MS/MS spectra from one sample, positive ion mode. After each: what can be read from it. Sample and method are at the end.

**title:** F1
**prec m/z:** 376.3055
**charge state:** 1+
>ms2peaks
83.0854=8% "C6H11+"
89.0595=16%
93.0696=9% "C7H9+"
95.0853=31% "C7H11+"
97.0645=7% "C6H9O+"
107.0853=23% "C8H11+"
109.1009=18% "C8H13+"
121.1010=20% "C9H13+"
125.0959=8% "C8H13O+"
135.1167=100% "C10H15+"
149.1326=14% "C11H17+"
151.0965=26% "C6H15O4+"
153.1273=22% "C10H17O+"
191.1794=7% "C14H23+"
Result: Likely formula C20H38O5 ([M+NH4]+, ion C20H42NO5+). tR 981 s.

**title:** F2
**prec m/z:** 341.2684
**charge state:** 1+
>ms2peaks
89.0594=100%
90.0628=3%
107.0700=8% "C4H11O3+"
125.0959=3%
130.0862=3%
133.0858=51%
134.0893=2%
135.1167=2%
149.0234=4%
153.1273=6% "C10H17O+"
167.1430=6% "C11H19O+"
193.0494=4%
209.1898=48% "C14H25O+"
210.1929=4%
Result: Likely formula C20H36O4 ([M+H]+, ion C20H37O4+). tR 982 s.

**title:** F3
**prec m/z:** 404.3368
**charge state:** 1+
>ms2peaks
83.0852=9% "C6H11+"
89.0594=13%
93.0697=9% "C7H9+"
95.0854=18% "C7H11+"
97.0645=7% "C6H9O+"
107.0854=22% "C8H11+"
109.1011=13% "C8H13+"
121.1010=23% "C9H13+"
135.1168=100% "C10H15+"
136.1201=7%
149.1325=13% "C11H17+"
151.0963=13% "C6H15O4+"
153.1277=13% "C10H17O+"
191.1790=10% "C14H23+"
Result: Ion formula probably C22H46NO5+. A better scan would help confirm this. tR 982 s.

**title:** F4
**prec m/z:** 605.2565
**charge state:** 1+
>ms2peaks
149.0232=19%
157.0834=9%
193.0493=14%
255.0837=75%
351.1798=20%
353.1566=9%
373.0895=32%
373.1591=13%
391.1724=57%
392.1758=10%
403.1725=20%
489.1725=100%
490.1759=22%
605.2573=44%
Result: Ion formula probably C31H41O12+. A better scan would help confirm this. tR 986 s.

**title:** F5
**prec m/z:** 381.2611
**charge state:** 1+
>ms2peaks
127.0365=1%
129.0522=1%
171.0629=51% "C6H12NaO4+"
172.0662=3%
173.0784=9% "C6H14NaO4+"
174.0818=1%
321.2393=1%
381.2613=100% "C20H38NaO5+ (precursor)"
Result: Ion formula probably C20H38NaO5+. tR 989 s.

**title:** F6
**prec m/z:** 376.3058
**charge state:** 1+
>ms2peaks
83.0852=9% "C6H11+"
89.0594=20%
93.0696=9% "C7H9+"
95.0853=29% "C7H11+"
97.0646=7% "C6H9O+"
107.0853=23% "C8H11+"
109.1010=21% "C8H13+"
121.1011=19% "C9H13+"
125.0961=6% "C8H13O+"
135.1168=100% "C10H15+"
149.1325=11% "C11H17+"
151.0965=26% "C6H15O4+"
153.1274=23% "C10H17O+"
209.1895=7%
Result: Likely formula C20H38O5 ([M+NH4]+, ion C20H42NO5+). tR 990 s.

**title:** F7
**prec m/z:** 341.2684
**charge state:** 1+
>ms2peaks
89.0594=100%
95.0851=2%
107.0701=7% "C4H11O3+"
111.0801=2%
125.0958=2%
130.0863=2%
133.0857=53%
135.1168=3%
149.0232=13%
153.1273=6% "C10H17O+"
167.1430=5% "C11H19O+"
193.0494=9%
209.1898=48% "C14H25O+"
210.1928=2%
Result: Likely formula C20H36O4 ([M+H]+, ion C20H37O4+). tR 992 s.

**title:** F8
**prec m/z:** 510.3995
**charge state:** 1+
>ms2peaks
57.0333=100% "C3H5O+"
59.0489=40% "C3H7O+"
75.0434=6% "C3H7O2+"
81.0695=23% "C6H9+"
97.0645=16% "C6H9O+"
99.0802=43% "C6H11O+"
115.0751=76% "C6H11O2+"
116.0778=5%
117.0908=21% "C6H13O2+"
124.1119=44%
149.0229=14% "C8H5O3+"
157.1221=100% "C9H17O2+"
189.0527=7%
412.3178=6%
Result: Ion formula probably C26H56NO8+. Class: Organooxygen compounds. tR 998 s.

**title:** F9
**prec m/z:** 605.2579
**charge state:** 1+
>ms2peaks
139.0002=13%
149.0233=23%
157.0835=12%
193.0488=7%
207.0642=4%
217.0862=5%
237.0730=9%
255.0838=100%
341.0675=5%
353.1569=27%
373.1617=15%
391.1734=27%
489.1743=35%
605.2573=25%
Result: Ion formula probably C31H41O12+. A better scan would help confirm this. tR 999 s.

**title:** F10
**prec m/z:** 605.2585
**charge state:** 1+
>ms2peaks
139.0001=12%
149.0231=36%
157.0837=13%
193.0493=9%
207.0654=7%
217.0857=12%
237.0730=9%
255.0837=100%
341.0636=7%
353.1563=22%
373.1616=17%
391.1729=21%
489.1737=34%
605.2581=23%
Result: Ion formula probably C31H41O12+. A better scan would help confirm this. tR 1000 s.

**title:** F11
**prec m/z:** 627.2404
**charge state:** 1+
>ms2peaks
149.0231=10% "C8H5O3+"
193.0499=5% "C10H9O4+"
277.0681=72% "C12H14NaO6+"
278.0717=10%
305.0996=6% "C14H18NaO6+"
373.1614=14% "C19H26NaO6+"
375.1414=52% "C18H24NaO7+"
376.1432=7%
425.0823=3% "C20H18NaO9+"
511.1568=55% "C25H28NaO10+"
512.1602=13%
541.1677=16%
542.1690=4%
627.2405=100% "C31H40NaO12+ (precursor)"
Result: Likely formula C31H40O12 ([M+Na]+, ion C31H40NaO12+). tR 1002 s.

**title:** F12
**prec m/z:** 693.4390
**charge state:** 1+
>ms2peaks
149.0230=5% "C8H5O3+"
193.0494=2%
331.2092=2%
345.1882=2%
385.2175=1%
389.2513=2%
403.2300=2%
443.2625=3%
501.3063=1%
505.3337=2%
563.3768=3%
621.4176=100% "C30H62NaO11+ (loss of C3H4O2)"
622.4209=35%
693.4389=70% "C33H66NaO13+ (precursor)"
Result: Ion formula probably C33H66NaO13+. tR 1008 s.
Ranked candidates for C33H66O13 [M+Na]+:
- CC(O)COC(C)COC(C)COC(C)COC(C)COC(C)COC(C)COC(C)COC(C)COC(C)COCCC(=O)O 49%
- not listed 51%

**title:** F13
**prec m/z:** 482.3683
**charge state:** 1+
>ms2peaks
57.0332=100% "C3H5O+"
59.0488=39% "C3H7O+"
81.0695=18% "C6H9+"
97.0647=13% "C6H9O+"
99.0803=43% "C6H11O+"
102.1114=6%
115.0750=58% "C6H11O2+"
117.0906=20% "C6H13O2+"
128.8486=6%
142.0674=6%
157.1220=82% "C9H17O2+"
165.0325=9%
207.1244=6%
221.1152=6%
Result: Likely formula C24H48O8 ([M+NH4]+, ion C24H52NO8+). Class: Organooxygen compounds. tR 1010 s.
Ranked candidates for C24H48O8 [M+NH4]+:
- C=CCOCC(C)OCC(C)OCC(C)OCC(C)OCC(C)OCC(C)OCC(C)O (in silico) 22%
- not listed 78%

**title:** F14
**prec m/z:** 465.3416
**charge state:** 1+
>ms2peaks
57.0333=100% "C3H5O+"
59.0490=57% "C3H7O+"
66.9087=3%
75.0440=5% "C3H7O2+"
81.0696=18% "C6H9+"
97.0648=16% "C6H9O+"
99.0803=28% "C6H11O+"
101.0957=6% "C6H13O+"
115.0753=58% "C6H11O2+"
117.0908=13% "C6H13O2+"
127.8928=3%
157.1224=31% "C9H17O2+"
342.0715=3%
356.0195=3%
Result: Likely formula C24H48O8 ([M+H]+, ion C24H49O8+). Class: Organooxygen compounds. tR 1013 s.
Ranked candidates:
- C=CCOCC(C)OCC(C)OCC(C)OCC(C)OCC(C)OCC(C)OCC(C)O as [M+H]+ (in silico) 16%
- PPG (8), CC(O)COC(C)COC(C)COC(C)COC(C)COC(C)COC(C)COC(C)CO as [M+H-H2O]+ 10%
- not listed 74%

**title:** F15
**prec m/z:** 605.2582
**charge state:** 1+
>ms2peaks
86.9998=9%
149.0230=100% "C8H5O3+"
156.8992=9%
189.0548=13% "C11H9O3+"
193.0481=29%
217.0848=25% "C13H13O3+"
255.0472=51%
255.0848=17%
305.0955=9% "C23H13O+"
341.0649=34% "C18H13O7+"
365.3961=14%
385.0892=15%
442.0822=11%
533.3286=27%
Result: Likely formula C31H40O12 ([M+H]+, ion C31H41O12+). A better scan would help confirm this. tR 1017 s.

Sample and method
Source given for the study: environmental samples
Mass spectrometer: Q Exactive
Preparation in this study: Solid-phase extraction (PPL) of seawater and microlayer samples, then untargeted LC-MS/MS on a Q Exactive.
Run details: setting: seaspray mesocosm; extract: solid-phase extraction (PPL); material: filter
Study: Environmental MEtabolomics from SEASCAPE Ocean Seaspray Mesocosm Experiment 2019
